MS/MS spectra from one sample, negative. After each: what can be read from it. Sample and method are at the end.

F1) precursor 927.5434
# VERY STRONG (over 50%)
152.9959 [C3H6O5P-]
# STRONG (15 to 50%)
435.2520 [C21H40O7P-]
# MEDIUM (4 to 15%)
927.5381 [C45H85O15P2- (precursor)] 78.9588 [O3P-] 281.2488 [C18H33O2-] 171.0069 [C3H8O6P-]
# WEAK (up to 4%)
96.9694
Interpretation: [M-H]- of C45H86O15P2; a weak lead is CCCCCCCCC=CCCCCCCCC(=O)OCC(O)COP(=O)(O)OCC(O)COP(=O)(O)OCC(O)COC(=O)CCCCCCCC=CCCCCCCCC or something close to it.
Candidates for C45H86O15P2 [M-H]-, with the chance of each: 0.54 CCCCCCCCC=CCCCCCCCC(=O)OCC(O)COP(=O)(O)OCC(O)COP(=O)(O)OCC(O)COC(=O)CCCCCCCC=CCCCCCCCC; 0.46 none of these

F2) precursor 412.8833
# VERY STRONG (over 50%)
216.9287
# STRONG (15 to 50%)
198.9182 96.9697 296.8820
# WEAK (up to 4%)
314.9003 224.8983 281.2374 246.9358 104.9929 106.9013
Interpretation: Reads as inorganic or metal-containing ion.

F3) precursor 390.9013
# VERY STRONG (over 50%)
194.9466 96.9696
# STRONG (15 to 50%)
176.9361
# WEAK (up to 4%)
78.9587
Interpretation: Reads as inorganic or metal-containing ion.

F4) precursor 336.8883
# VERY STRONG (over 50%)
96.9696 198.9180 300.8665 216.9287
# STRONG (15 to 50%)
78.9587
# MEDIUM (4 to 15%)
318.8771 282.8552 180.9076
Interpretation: Reads as inorganic or metal-containing ion.

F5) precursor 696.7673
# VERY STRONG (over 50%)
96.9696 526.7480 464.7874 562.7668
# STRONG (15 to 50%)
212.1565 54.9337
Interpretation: Reads as inorganic or metal-containing ion.

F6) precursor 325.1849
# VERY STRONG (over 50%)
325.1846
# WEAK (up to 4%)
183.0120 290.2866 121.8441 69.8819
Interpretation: Tentative composition C18H29O3S-.

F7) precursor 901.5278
# VERY STRONG (over 50%)
152.9959 [C3H6O5P-]
# STRONG (15 to 50%)
409.2354 [C19H38O7P-] 78.9587 [O3P-]
# MEDIUM (4 to 15%)
901.5250 [C43H83O15P2- (precursor)] 435.2521 [C21H40O7P-]
# WEAK (up to 4%)
255.2345 281.2466 317.3775 883.7358 537.2889 380.2061 96.9696 73.0714 391.0309 68.0558
Interpretation: Tentative composition C43H83O15P2-. Class: Glycerophospholipids.
Candidates for C43H84O15P2 [M-H]-, with the chance of each: 0.30 CCCCCCCCC=CCCCCCCCC(=O)OCC(O)COP(=O)(O)OCC(O)COP(=O)(O)OCC(O)COC(=O)CCCCCCCCCCCCCCC; 0.70 none of these

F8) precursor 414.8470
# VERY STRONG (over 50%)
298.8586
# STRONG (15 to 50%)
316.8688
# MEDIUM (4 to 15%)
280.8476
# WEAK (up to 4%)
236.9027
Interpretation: Reads as inorganic or metal-containing ion.

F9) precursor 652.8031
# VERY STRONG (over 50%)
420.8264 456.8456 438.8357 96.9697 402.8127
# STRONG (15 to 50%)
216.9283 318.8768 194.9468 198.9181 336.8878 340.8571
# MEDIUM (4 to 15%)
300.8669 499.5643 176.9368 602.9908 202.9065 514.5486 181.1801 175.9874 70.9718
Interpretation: Reads as inorganic or metal-containing ion.

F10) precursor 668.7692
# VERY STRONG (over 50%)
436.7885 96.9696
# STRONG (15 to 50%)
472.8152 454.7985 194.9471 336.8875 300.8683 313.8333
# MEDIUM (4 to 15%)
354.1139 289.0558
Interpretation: Reads as inorganic or metal-containing ion.

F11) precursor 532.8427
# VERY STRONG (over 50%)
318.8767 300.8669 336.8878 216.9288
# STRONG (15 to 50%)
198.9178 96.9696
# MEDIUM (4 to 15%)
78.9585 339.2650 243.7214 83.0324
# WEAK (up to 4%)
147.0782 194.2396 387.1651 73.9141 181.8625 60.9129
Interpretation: Reads as inorganic or metal-containing ion.

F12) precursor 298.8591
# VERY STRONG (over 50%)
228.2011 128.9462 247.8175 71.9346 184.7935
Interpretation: Reads as inorganic or metal-containing ion.

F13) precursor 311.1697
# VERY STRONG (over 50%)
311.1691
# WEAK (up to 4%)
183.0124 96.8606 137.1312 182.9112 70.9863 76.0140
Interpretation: Tentative composition C17H27O3S-.

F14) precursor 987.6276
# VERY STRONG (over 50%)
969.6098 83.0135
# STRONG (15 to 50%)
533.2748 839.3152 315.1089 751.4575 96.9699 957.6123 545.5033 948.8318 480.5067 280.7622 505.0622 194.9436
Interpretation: Mass differences fit CH2O to 957.6123.

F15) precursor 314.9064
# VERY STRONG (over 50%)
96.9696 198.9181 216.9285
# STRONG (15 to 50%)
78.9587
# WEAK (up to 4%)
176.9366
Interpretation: Reads as inorganic or metal-containing ion.

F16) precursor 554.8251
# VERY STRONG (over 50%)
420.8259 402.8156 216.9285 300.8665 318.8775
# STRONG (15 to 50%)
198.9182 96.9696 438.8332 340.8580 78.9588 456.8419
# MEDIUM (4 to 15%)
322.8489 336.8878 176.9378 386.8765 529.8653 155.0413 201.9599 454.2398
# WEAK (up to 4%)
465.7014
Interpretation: Reads as inorganic or metal-containing ion.

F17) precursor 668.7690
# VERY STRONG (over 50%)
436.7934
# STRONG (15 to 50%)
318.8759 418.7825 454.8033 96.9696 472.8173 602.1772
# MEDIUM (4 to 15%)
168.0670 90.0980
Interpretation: Reads as inorganic or metal-containing ion.

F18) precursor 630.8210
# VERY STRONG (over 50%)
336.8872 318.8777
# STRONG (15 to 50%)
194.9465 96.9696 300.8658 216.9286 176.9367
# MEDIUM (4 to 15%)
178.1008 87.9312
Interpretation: Reads as inorganic or metal-containing ion.

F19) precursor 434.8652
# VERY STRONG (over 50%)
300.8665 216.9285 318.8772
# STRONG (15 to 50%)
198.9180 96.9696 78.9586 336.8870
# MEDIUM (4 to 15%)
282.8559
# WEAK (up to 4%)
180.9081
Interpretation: Reads as inorganic or metal-containing ion.

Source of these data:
Organism: Homo sapiens
Mass spectrometer: Thermo Q Exactive Orbitrap
Study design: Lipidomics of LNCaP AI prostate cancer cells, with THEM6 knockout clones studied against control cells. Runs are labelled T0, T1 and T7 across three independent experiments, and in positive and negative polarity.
Extract: butanol-methanol (1:1)
Material: LNCaP AI cells
Method: negative polarity, reversed-phase C18
Strain: LNCaP AI
Sample: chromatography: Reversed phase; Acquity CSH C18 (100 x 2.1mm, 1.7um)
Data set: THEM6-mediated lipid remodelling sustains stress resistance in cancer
